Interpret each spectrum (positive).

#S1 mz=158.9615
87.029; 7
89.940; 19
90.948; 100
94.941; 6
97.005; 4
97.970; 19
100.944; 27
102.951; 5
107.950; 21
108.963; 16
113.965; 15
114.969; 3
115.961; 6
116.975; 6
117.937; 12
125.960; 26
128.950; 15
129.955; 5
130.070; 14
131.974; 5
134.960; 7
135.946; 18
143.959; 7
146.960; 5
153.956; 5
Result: Likely inorganic or metal-containing ion. A better scan would help confirm this. tR 7.0 min.

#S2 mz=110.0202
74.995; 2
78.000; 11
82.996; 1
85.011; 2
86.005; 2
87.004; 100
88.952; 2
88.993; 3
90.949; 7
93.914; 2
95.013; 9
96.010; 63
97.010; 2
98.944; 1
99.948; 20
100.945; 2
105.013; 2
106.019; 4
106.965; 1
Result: Likely magnesium adduct ion: MgC2H4N3O+. A better scan would help confirm this. tR 7.0 min.

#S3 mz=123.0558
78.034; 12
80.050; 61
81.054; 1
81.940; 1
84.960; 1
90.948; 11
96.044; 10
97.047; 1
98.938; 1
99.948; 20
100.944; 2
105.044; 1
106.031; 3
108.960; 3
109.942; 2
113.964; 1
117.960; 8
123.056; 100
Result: [M+H]+ of C6H6N2O, probably Nicotinamide, NC(=O)c1cccnc1. Likely class: Pyridines and derivatives. A better scan would help confirm this. tR 7.0 min.
Peak assignments: 123.056 C6H7N2O+ precursor | 96.044 C5H6NO+ | 80.050 C5H6N+ | 78.034 C5H4N+
Chance of each structure for C6H6N2O [M+H]+: 0.83 Nicotinamide, NC(=O)c1cccnc1 | 0.17 something else

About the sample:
Instrument: maXis
This injection: run type: pooled QC
Study: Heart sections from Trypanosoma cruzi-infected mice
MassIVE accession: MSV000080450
